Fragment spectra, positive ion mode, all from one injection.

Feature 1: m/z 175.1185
s [50-100%]	70.066 [C4H8N+]
m [10-50%]	130.097 [C5H12N3O+ (CH3NO lost)] / 116.071 [C5H10NO2+ (CH5N3 lost)]
w [0-10%]	166.000 / 175.119 [precursor] / 131.098 / 158.092 [C6H12N3O2+ (NH3 lost)] / 112.088 [C5H10N3+ (CH5NO2 lost)] / 163.986 / 72.080 [C4H10N+]
Result: Likely Arginine, NC(N)=NCCCC(N)C(=O)O (C6H14N4O2, [M+H]+). Likely class: Carboxylic acids and derivatives. (p = 0.82). Retention 0.2 min.
Ranked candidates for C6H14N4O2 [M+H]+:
0.82 Arginine, NC(N)=NCCCC(N)C(=O)O
0.18 something else

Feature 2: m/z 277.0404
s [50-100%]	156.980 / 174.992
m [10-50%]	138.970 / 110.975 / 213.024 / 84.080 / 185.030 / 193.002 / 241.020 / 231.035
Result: Neutral losses: 2 H2O to 241.020, CH2O2 to 231.035, CH2O2 + H2O to 213.024. Retention 0.3 min.

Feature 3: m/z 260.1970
s [50-100%]	84.081 [C5H10N+] / 86.097 [C5H12N+] / 130.087 [C6H12NO2+]
m [10-50%]	129.102 [C6H13N2O+] / 84.044 [C4H6NO+] / 116.069 [C5H10NO2+] / 110.070 [C5H8N3+] / 147.111 [C6H15N2O2+] / 175.119 / 163.088
Result: Ion C12H26N3O3+, likely [M+H]+ of C12H25N3O3; structure open. Likely class: Carboxylic acids and derivatives. (p = 0.79). Retention 0.5 min.

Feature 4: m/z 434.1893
s [50-100%]	434.190 [precursor] / 169.097 [C8H13N2O2+]
m [10-50%]	201.070 / 323.158 [C12H27N4O2S2+] / 127.087 [C6H11N2O+] / 392.179 [C15H30N5O3S2+ (C2H2O lost)] / 257.196 [C12H25N4O2+] / 416.178 [C17H30N5O3S2+ (H2O lost)]
w [0-10%]	306.129 / 183.113 [C9H15N2O2+]
Result: Ion C17H32N5O4S2+, likely [M+H]+ of C17H31N5O4S2; structure open. (p = 0.83). Retention 0.5 min.

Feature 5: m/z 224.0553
s [50-100%]	162.055 [C9H8NO2+ (CH2O3 lost)]
m [10-50%]	144.045 [C9H6NO+ (CH4O4 lost)] / 134.060 [C8H8NO+ (C2H2O4 lost)] / 116.050 [C8H6N+] / 178.072
w [0-10%]	164.034 [C8H6NO3+ (C2H4O2 lost)] / 107.049 [C7H7O+] / 163.058 / 135.030 / 106.065 [C7H8N+]
Result: Ion C10H10NO5+, likely [M+H]+ of C10H9NO5; structure open. A better scan would help confirm this. (p = 0.79). Retention 0.5 min.
Ranked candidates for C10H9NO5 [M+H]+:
0.37 2,3-dihydro-3,5-dihydroxy-2-oxo-3-indoleacetic acid, O=C(O)CC1(O)C(=O)Nc2ccc(O)cc21
0.63 something else

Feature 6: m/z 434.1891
s [50-100%]	434.189 [precursor] / 169.097 [C8H13N2O2+]
m [10-50%]	201.069 / 127.086 [C6H11N2O+] / 323.157 [C12H27N4O2S2+] / 392.178 [C15H30N5O3S2+ (C2H2O lost)] / 416.179 [C17H30N5O3S2+ (H2O lost)] / 306.130 [C12H24N3O2S2+] / 272.142 [C12H22N3O2S+]
w [0-10%]	240.171 [C12H22N3O2+]
Result: Ion C17H32N5O4S2+, likely [M+H]+ of C17H31N5O4S2; structure open. (p = 0.84). Retention 0.6 min.

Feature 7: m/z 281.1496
s [50-100%]	281.149 [precursor] / 136.076 [C8H10NO+] / 134.060 [C8H8NO+] / 235.144 [C13H19N2O2+ (CH2O2 lost)]
m [10-50%]	146.060 [C9H8NO+] / 72.081 [C4H10N+] / 176.071 [C10H10NO2+] / 188.070 [C11H10NO2+ (C3H11NO2 lost)] / 147.043 [C9H7O2+] / 133.065 [C9H9O+]
Result: Ion C14H21N2O4+, likely [M+H]+ of C14H20N2O4; structure open. (p = 0.79). Retention 0.9 min.
Ranked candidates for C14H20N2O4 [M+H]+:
0.11 CCCNCC(=O)NC(Cc1ccc(O)cc1)C(=O)O
0.08 CC(C)NCC(=O)NC(Cc1ccc(O)cc1)C(=O)O
0.07 2-(5-aminopentanoylamino)-3-(4-hydroxyphenyl)propanoic acid, NCCCCC(=O)NC(Cc1ccc(O)cc1)C(=O)O
0.74 something else

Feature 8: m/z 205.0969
s [50-100%]	146.060 [C9H8NO+ (C2H5NO lost)] / 144.044 [C9H6NO+ (C2H7NO lost)] / 162.055 [C9H8NO2+ (C2H5N lost)]
m [10-50%]	128.050 [C9H6N+ (C2H7NO2 lost)] / 148.041 / 130.065 [C9H8N+ (C2H5NO2 lost)] / 91.053 [C7H7+] / 118.065 [C8H8N+ (C3H5NO2 lost)] / 160.042 / 107.050 [C7H7O+ (C4H6N2O lost)]
Result: Ion C11H13N2O2+, likely [M+H]+ of C11H12N2O2; structure open. A better scan would help confirm this. (p = 0.87). Retention 0.9 min.
Ranked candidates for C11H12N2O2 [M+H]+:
0.17 Tryptophan, NC(Cc1c[nH]c2ccccc12)C(=O)O
0.03 2-(1H-indol-3-ylmethylamino)acetic acid, O=C(O)CNCc1c[nH]c2ccccc12
0.80 something else

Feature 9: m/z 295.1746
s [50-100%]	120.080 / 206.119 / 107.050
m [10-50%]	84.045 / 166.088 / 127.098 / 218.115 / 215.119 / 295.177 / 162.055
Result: Formula candidates: C14H23N4O3+ (score 0.66, explains 91%). Top candidate: [M+H]+ of C14H22N4O3. Under C14H23N4O3+: main product ions: 215.119 C13H15N2O+, 206.119 C12H16NO2+, 162.055 C9H8NO2+, 127.098 C5H11N4+, 107.050 C7H7O+, 84.045 C4H6NO+. Retention 1.2 min.

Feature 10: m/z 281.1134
s [50-100%]	120.081
m [10-50%]	137.060 [C8H9O2+] / 166.085 [C9H12NO2+] / 130.064 [C9H8N+] / 200.069 [C12H10NO2+ (CH7NO3 lost)] / 121.082 / 136.075 [C8H10NO+] / 132.080 [C9H10N+] / 70.068 / 172.078
Result: Ion C13H17N2O5+, likely [M+H]+ of C13H16N2O5; structure open. (p = 0.84). Retention 1.4 min.
Ranked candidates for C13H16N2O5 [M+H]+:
0.28 Asp-Phe, NC(CC(=O)O)C(=O)NC(Cc1ccccc1)C(=O)O
0.11 H-phe-asp-oh, NC(Cc1ccccc1)C(=O)NC(CC(=O)O)C(=O)O
0.61 something else

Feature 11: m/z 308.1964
s [50-100%]	308.196 [precursor] / 137.108 [C8H13N2+]
m [10-50%]	264.207 [C15H26N3O+ (CO2 lost)] / 84.082 [C5H10N+] / 266.185 [C14H24N3O2+ (C2H2O lost)] / 120.080 / 221.164 [C13H21N2O+ (C3H5NO2 lost)] / 129.104 / 110.071 [C5H8N3+] / 121.026
Result: Ion formula probably C16H26N3O3+. (p = 0.54). Retention 1.5 min.

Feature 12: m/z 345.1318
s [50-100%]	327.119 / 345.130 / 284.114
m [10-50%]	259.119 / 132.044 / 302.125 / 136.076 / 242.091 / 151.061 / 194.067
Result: Formula candidates: C18H18N4NaO2+ (score 0.18, explains 96%). Neutral losses: H2O to 327.119, HNCO to 302.125. Retention 1.5 min.

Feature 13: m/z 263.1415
s [50-100%]	137.060 [C8H9O2+]
m [10-50%]	86.096 [C5H12N+] / 84.044 [C4H6NO+] / 72.082 [C4H10N+] / 250.143 / 144.081 [C10H10N+] / 123.081 [C8H11O+]
w [0-10%]	159.090 [C10H11N2+] / 110.070 / 120.080
Result: Ion C11H23N2O3S+, likely [M+H]+ of C11H22N2O3S; structure open. A better scan would help confirm this. (p = 0.80). Retention 1.5 min.

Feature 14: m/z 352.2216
s [50-100%]	222.112 [C12H16NO3+]
m [10-50%]	123.044 [C7H7O2+] / 352.223 [precursor] / 130.066 [C9H8N+] / 162.055 [C9H8NO2+] / 165.056 / 146.060 [C9H8NO+] / 223.115 / 120.080
w [0-10%]	136.075 [C8H10NO+]
Result: Ion C18H30N3O4+, likely [M+H]+ of C18H29N3O4; structure open. (p = 0.81). Retention 1.7 min.
Ranked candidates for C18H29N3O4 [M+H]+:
0.14 CC(=O)NCCCCNCCCNC(=O)CCc1ccc(O)c(O)c1 (in silico)
0.06 CC(=O)NCCCNCCCCNC(=O)CCc1ccc(O)c(O)c1 (in silico)
0.80 something else

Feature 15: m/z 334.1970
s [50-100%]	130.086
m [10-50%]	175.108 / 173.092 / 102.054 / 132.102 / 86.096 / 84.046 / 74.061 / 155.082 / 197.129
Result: Formula candidates: C14H28N3O6+ (score 0.26, explains 83%). Fragments with one fitting formula: 102.054 C4H8NO2+, 86.096 C5H12N+, 74.061 C3H8NO+. Commonly read as 86.096 (leucine or isoleucine immonium), though other structures fit. Retention 1.7 min.

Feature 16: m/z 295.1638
s [50-100%]	206.118 [C12H16NO2+ (C3H7NO2 lost)] / 86.097 [C5H12N+]
m [10-50%]	107.049 [C7H7O+] / 137.059 [C8H9O2+] / 136.075 [C8H10NO+] / 121.066 [C8H9O+] / 207.124 / 236.129 [C13H18NO3+ (C2H5NO lost)] / 123.043 [C7H7O2+]
w [0-10%]	169.133 [C9H17N2O+]
Result: Ion C15H23N2O4+, likely [M+H]+ of C15H22N2O4; structure open. Likely class: Carboxylic acids and derivatives. (p = 0.81). Retention 1.7 min.
Ranked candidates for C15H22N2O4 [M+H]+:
0.05 2-(6-aminohexanoylamino)-3-(4-hydroxyphenyl)propanoic acid, NCCCCCC(=O)NC(Cc1ccc(O)cc1)C(=O)O
0.05 H-Leu-Tyr-OH, CC(C)CC(N)C(=O)NC(Cc1ccc(O)cc1)C(=O)O
0.90 something else

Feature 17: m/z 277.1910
s [50-100%]	206.117 [C12H16NO2+ (C4H9N lost)]
m [10-50%]	107.049 [C7H7O+] / 149.060 [C9H9O2+] / 136.074 [C8H10NO+] / 277.190 [precursor] / 132.082 [C9H10N+] / 110.071
w [0-10%]	207.121 / 159.092 [C10H11N2+] / 159.117 [C12H15+]
Result: Ion C16H25N2O2+, likely [M+H]+ of C16H24N2O2; structure open. (p = 0.86). Retention 1.7 min.
Ranked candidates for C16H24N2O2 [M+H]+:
0.21 O=C(CCc1ccc(O)cc1)NCCCN1CCCC1 (in silico)
0.79 something else

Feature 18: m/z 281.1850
s [50-100%]	137.060 [C8H9O2+]
m [10-50%]	86.097 [C5H12N+] / 110.071 / 181.049 / 120.081 / 225.075 / 281.185 [precursor] / 129.101 [C6H13N2O+] / 130.086 [C6H12NO2+]
w [0-10%]	84.081 [C5H10N+]
Result: Ion C15H25N2O3+, likely [M+H]+ of C15H24N2O3; structure open. A better scan would help confirm this. (p = 0.83). Retention 2.2 min.

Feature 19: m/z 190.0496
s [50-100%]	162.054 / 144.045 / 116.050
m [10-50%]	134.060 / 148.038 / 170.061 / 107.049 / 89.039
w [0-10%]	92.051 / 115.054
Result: Likely metal adduct ion. (p = 0.68). Retention 2.3 min.

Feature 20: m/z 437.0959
s [50-100%]	230.042
m [10-50%]	162.054 [C9H8NO2+] / 231.045
Result: Ion formula probably C20H18N2NaO8+. (p = 0.87). Retention 2.3 min.

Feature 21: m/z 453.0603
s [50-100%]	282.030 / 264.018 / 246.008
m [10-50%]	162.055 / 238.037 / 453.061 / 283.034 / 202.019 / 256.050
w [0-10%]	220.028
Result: Formula candidates: C18H17N2O10S+ (score 0.11, explains 100%). Retention 2.3 min.

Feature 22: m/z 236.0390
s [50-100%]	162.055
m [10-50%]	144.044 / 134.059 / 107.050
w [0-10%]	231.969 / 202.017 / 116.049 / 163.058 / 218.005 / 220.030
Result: Formula candidates: C11H10NO3S+ (score 0.18, explains 63%). Fragments with one fitting formula: 116.049 C8H6N+. Retention 2.4 min.

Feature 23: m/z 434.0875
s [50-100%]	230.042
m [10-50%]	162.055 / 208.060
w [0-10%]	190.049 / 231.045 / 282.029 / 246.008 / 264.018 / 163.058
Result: Formula candidates: C20H20NO8S+ (score 0.16, explains 100%). Retention 2.4 min.

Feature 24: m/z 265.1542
s [50-100%]	120.081
m [10-50%]	162.055 [C9H8NO2+] / 103.054 [C8H7+]
w [0-10%]	121.084
Result: Tentatively Phenylalanylvaline, CC(C)C(NC(=O)C(N)Cc1ccccc1)C(=O)O or a related isomer (C14H20N2O3, [M+H]+). (p = 0.63). Retention 2.4 min.
Ranked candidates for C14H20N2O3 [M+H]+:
0.63 Phenylalanylvaline, CC(C)C(NC(=O)C(N)Cc1ccccc1)C(=O)O
0.37 something else

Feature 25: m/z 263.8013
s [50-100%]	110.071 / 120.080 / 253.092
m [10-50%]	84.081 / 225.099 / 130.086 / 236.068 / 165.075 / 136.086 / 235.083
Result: Unknown. Retention 2.4 min.

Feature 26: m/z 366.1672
s [50-100%]	120.080 / 102.055 [C4H8NO2+] / 166.085 [C9H12NO2+] / 173.092 [C7H13N2O3+]
m [10-50%]	110.070 [C5H8N3+] / 86.096 [C5H12N+] / 155.081 [C7H11N2O2+] / 84.045 [C4H6NO+] / 84.080 [C5H10N+] / 136.075 [C8H10NO+]
Result: Tentatively Glu-Ala-Phe, CC(NC(=O)C(N)CCC(=O)O)C(=O)NC(Cc1ccccc1)C(=O)O or a related isomer (C17H23N3O6, [M+H]+). (p = 0.57). Retention 2.5 min.
Ranked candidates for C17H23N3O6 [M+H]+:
0.57 Glu-Ala-Phe, CC(NC(=O)C(N)CCC(=O)O)C(=O)NC(Cc1ccccc1)C(=O)O
0.43 something else

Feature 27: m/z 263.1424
s [50-100%]	120.081
m [10-50%]	72.082 [C4H10N+] / 136.076 [C8H10NO+] / 110.072 / 103.054 [C8H7+] / 166.085 [C9H12NO2+ (C2H11NOS lost)] / 84.081 [C5H10N+] / 162.057 [C6H12NO2S+] / 86.096 [C5H12N+]
w [0-10%]	130.086 [C6H12NO2+]
Result: Ion formula probably C11H23N2O3S+. A better scan would help confirm this. (p = 0.73). Retention 2.6 min.
Ranked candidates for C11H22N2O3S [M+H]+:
0.25 methionylisoleucine, CCC(C)C(NC(=O)C(N)CCSC)C(=O)O
0.75 something else

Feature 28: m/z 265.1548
s [50-100%]	120.081 / 72.081 [C4H10N+]
m [10-50%]	166.086 [C9H12NO2+ (C5H9NO lost)] / 121.084
w [0-10%]	103.055 [C8H7+] / 110.071 / 86.096 [C5H12N+] / 131.049 [C9H7O+]
Result: Ion C14H21N2O3+, likely [M+H]+ of C14H20N2O3; structure open. (p = 0.98). Retention 2.6 min.
Ranked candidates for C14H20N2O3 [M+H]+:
0.10 Valylphenylalanine, CC(C)C(N)C(=O)NC(Cc1ccccc1)C(=O)O
0.90 something else

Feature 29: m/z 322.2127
s [50-100%]	322.213 [precursor] / 151.123 [C9H15N2+]
m [10-50%]	278.223 [C16H28N3O+ (CO2 lost)] / 235.181 [C14H23N2O+ (C3H5NO2 lost)] / 280.202 [C15H26N3O2+ (C2H2O lost)] / 276.208 [C16H26N3O+ (CH2O2 lost)]
w [0-10%]	279.226 / 136.075 [C8H10NO+] / 234.197 [C14H24N3+ (C3H4O3 lost)] / 152.127
Result: Ion formula probably C17H28N3O3+. A better scan would help confirm this. (p = 0.87). Retention 2.6 min.

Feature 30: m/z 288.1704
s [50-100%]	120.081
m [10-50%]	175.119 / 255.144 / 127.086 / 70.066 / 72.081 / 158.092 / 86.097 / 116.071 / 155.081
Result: Formula candidates: C16H22N3O2+ (score 0.40, explains 80%). Fragments with one fitting formula: 116.071 C5H10NO2+, 86.097 C5H12N+, 72.081 C4H10N+, 70.066 C4H8N+. Commonly read as 70.066 (proline immonium), though other structures fit. Retention 2.6 min.

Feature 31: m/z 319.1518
s [50-100%]	277.129 [C13H17N4O3+ (CH2N2 lost)]
m [10-50%]	259.118 [C13H15N4O2+ (CH4N2O lost)] / 231.077 [C12H11N2O3+ (C2H8N4 lost)] / 302.125 [C14H16N5O3+ (NH3 lost)] / 284.115 [C14H14N5O2+ (H2O + NH3 lost)] / 278.132 / 319.151 [precursor] / 233.140 [C12H17N4O+ (C2H2N2O2 lost)]
w [0-10%]	151.123 [C9H15N2+] / 132.044 [C8H6NO+]
Result: Ion formula probably C14H19N6O3+. A better scan would help confirm this. (p = 0.72). Retention 2.7 min.

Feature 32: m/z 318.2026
s [50-100%]	173.128 [C8H17N2O2+] / 86.097 [C5H12N+] / 159.112 [C7H15N2O2+] / 136.078 / 110.070 [C5H8N3+] / 239.148
m [10-50%]	120.081 / 116.071 [C5H10NO2+] / 84.044 [C4H6NO+] / 84.081 [C5H10N+]
Result: Ion C14H28N3O5+, likely [M+H]+ of C14H27N3O5; structure open. A better scan would help confirm this. (p = 0.91). Retention 2.7 min.
Ranked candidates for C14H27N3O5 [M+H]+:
0.09 Ser-Ile-Val, CCC(C)C(NC(=O)C(N)CO)C(=O)NC(C(=O)O)C(C)C
0.08 Ser-Leu-Val, CC(C)CC(NC(=O)C(N)CO)C(=O)NC(C(=O)O)C(C)C
0.04 Ser-Val-Ile, CCC(C)C(NC(=O)C(NC(=O)C(N)CO)C(C)C)C(=O)O
0.03 Leu-Ser-Val, CC(C)CC(N)C(=O)NC(CO)C(=O)NC(C(=O)O)C(C)C
0.76 something else

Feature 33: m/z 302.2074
s [50-100%]	86.096 [C5H12N+] / 175.118 / 72.081 [C4H10N+] / 120.080
m [10-50%]	187.145 [C9H19N2O2+] / 132.102 [C6H14NO2+] / 84.081 [C5H10N+] / 143.117 [C7H15N2O+] / 110.071 [C5H8N3+] / 203.138 [C9H19N2O3+ (C5H9NO lost)]
Result: Ion C14H28N3O4+, likely [M+H]+ of C14H27N3O4; structure open. A better scan would help confirm this. (p = 0.80). Retention 2.9 min.
Ranked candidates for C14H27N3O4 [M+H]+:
0.09 Ala-Leu-Val, CC(C)CC(NC(=O)C(C)N)C(=O)NC(C(=O)O)C(C)C
0.08 Ala-Ile-Val, CCC(C)C(NC(=O)C(C)N)C(=O)NC(C(=O)O)C(C)C
0.83 something else

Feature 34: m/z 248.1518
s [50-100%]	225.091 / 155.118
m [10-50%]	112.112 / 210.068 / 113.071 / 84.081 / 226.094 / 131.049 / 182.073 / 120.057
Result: Fragments with one fitting formula: 113.071 C5H9N2O+, 112.112 C7H14N+, 84.081 C5H10N+. Commonly read as 84.081 (lysine or pipecolate immonium), though other structures fit. Retention 3.1 min.

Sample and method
Organism: Mus musculus
Instrument: maXis
Preparation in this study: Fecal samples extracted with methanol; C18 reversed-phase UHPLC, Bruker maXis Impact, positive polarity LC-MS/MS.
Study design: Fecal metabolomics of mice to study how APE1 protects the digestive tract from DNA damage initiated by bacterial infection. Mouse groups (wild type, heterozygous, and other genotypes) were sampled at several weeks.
Extract: methanol
Method: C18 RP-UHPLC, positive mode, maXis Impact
Material: feces
Title: SEED Mouse Fecal
